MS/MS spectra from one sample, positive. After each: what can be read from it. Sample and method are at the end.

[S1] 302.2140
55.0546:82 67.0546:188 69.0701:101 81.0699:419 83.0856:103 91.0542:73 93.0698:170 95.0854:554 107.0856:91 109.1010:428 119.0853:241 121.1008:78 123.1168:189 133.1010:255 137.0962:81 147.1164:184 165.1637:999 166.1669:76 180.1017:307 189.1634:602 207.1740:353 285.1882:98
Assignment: Tentative composition C16H32NO2S+. It comes off at 5.2 min.
Annotated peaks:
  55.0546: C4H7+
  67.0546: C5H7+
  69.0701: C5H9+
  81.0699: C6H9+
  83.0856: C6H11+
  91.0542: C7H7+
  93.0698: C7H9+
  95.0854: C7H11+
  107.0856: C8H11+ (C8H21NO2S lost)
  109.1010: C8H13+ (C8H19NO2S lost)
  119.0853: C9H11+ (C7H21NO2S lost)
  121.1008: C9H13+ (C7H19NO2S lost)
  123.1168: C9H15+ (C7H17NO2S lost)
  133.1010: C10H13+ (C6H19NO2S lost)
  137.0962: C9H13O+ (C7H19NOS lost)
  147.1164: C11H15+ (C5H17NO2S lost)
  165.1637: C12H21+ (C4H11NO2S lost)
  189.1634: C14H21+ (C2H11NO2S lost)
  207.1740: C14H23O+ (C2H9NOS lost)
  285.1882: C16H29O2S+ (NH3 lost)

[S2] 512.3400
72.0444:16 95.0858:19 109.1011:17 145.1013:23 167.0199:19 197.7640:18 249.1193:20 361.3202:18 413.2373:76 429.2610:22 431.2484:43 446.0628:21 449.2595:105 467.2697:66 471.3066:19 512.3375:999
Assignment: Small ions: 145.1013 C11H13+, 109.1011 C8H13+, 95.0858 C7H11+, 72.0444 C3H6NO+. It comes off at 5.2 min.

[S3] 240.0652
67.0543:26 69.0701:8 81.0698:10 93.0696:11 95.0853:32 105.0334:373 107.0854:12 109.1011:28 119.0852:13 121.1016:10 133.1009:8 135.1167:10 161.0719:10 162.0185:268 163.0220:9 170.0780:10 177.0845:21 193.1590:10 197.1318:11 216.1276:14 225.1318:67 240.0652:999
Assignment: C14H10NO3+; most likely C14H9NO3 as [M+H]+. No structure assigned. A better scan would help confirm this. It comes off at 5.2 min.
Candidates, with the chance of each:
  30% 6-Benzoyl-2(3H)-benzoxazolone, O=C(c1ccccc1)c1ccc2nc(O)oc2c1 as [M+H]+
  22% Benzoylpas, O=C(Nc1ccc(C(=O)O)c(O)c1)c1ccccc1 as [M+H-H2O]+
  3% (2-cyanatophenyl) benzoate, N#COc1ccccc1OC(=O)c1ccccc1 as [M+H]+
  45% none of these
Annotated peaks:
  105.0334: C7H5O+ (C7H5NO2 lost)
  240.0652: C14H10NO3+ precursor

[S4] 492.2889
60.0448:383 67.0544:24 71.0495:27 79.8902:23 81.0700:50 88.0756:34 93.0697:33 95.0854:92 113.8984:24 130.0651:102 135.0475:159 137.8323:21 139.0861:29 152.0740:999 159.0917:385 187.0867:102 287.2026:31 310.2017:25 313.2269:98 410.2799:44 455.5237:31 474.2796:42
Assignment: Tentative composition C26H42N3O4S+. It comes off at 5.2 min.
Candidates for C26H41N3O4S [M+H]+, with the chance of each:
  17% CCCCCCCCCC(=O)NC(Cc1c[nH]c2ccccc12)C(=O)NC(CO)CCS(C)=O (in silico)
  83% none of these
Annotated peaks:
  60.0448: C2H6NO+
  81.0700: C6H9+
  95.0854: C7H11+
  130.0651: C9H8N+
  135.0475: C5H11O2S+
  152.0740: C5H14NO2S+
  159.0917: C10H11N2+
  187.0867: C11H11N2O+
  313.2269: C20H29N2O+ (C6H13NO3S lost)
  410.2799: C25H36N3O2+ (CH6O2S lost)
  474.2796: C26H40N3O3S+ (H2O lost)

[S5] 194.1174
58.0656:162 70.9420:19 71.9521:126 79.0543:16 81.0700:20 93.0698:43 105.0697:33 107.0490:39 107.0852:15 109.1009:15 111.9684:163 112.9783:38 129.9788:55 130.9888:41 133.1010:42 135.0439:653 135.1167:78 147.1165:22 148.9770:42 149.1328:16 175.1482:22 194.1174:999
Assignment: C11H16NO2+; most likely C11H16NO2 as [M]+. No structure assigned. It comes off at 5.3 min.
Candidates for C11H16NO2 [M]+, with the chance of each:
  48% (4-carboxyphenyl)methyl-trimethylazanium, C[N+](C)(C)Cc1ccc(C(=O)O)cc1
  3% (3-carboxyphenyl)methyl-trimethylazanium, C[N+](C)(C)Cc1cccc(C(=O)O)c1
  49% none of these
Annotated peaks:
  58.0656: C3H8N+ (C8H8O2 lost)
  93.0698: C7H9+ (C4H7NO2 lost)
  105.0697: C8H9+ (C3H7NO2 lost)
  107.0490: C7H7O+ (C4H9NO lost)
  133.1010: C10H13+ (CH3NO2 lost)
  135.0439: C8H7O2+ (C3H9N lost)
  135.1167: C10H15+ (CHNO2 lost)
  194.1174: C11H16NO2+ precursor

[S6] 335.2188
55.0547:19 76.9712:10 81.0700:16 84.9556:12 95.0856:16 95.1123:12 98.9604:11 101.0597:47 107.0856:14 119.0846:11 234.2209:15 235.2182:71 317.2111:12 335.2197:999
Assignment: Tentative composition C18H32NaO4+. A better scan would help confirm this. It comes off at 5.3 min.

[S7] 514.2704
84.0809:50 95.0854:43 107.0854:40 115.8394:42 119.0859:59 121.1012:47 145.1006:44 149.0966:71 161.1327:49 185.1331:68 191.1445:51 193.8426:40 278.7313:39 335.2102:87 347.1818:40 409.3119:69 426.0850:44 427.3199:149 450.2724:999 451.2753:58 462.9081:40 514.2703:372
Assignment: Small ions: 149.0966 C10H13O+, 119.0859 C9H11+, 84.0809 C5H10N+. It comes off at 5.3 min.

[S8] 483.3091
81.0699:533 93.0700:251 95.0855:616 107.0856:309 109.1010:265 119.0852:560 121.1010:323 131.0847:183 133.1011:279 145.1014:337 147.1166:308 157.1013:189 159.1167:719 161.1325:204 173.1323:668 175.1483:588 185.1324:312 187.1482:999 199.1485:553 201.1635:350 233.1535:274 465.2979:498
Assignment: Tentative composition C28H44NaO5+. Another ion of the same compound would help confirm this. It comes off at 5.3 min.
Annotated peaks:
  81.0699: C6H9+
  93.0700: C7H9+
  95.0855: C7H11+
  107.0856: C8H11+
  109.1010: C8H13+
  119.0852: C9H11+
  121.1010: C9H13+
  131.0847: C10H11+
  133.1011: C10H13+
  145.1014: C11H13+
  147.1166: C11H15+
  157.1013: C12H13+
  159.1167: C12H15+
  161.1325: C12H17+
  173.1323: C13H17+
  175.1483: C13H19+
  185.1324: C14H17+
  187.1482: C14H19+
  199.1485: C15H19+
  201.1635: C15H21+
  233.1535: C15H21O2+
  465.2979: C28H42NaO4+ (H2O lost)

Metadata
Organism or sample type: Mus musculus
Instrument: Q Exactive
Latitude and longitude as deposited: 42.06 N, 87.67 W
Method: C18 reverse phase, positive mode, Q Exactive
Material: stool
Time: surgery
Sleep: sleep deprivation
Treatment: BBS (control)
Extract: methanol-water (1:1)
Strain: C57BL/6N
Study: ONR Primary - Stool
Accession: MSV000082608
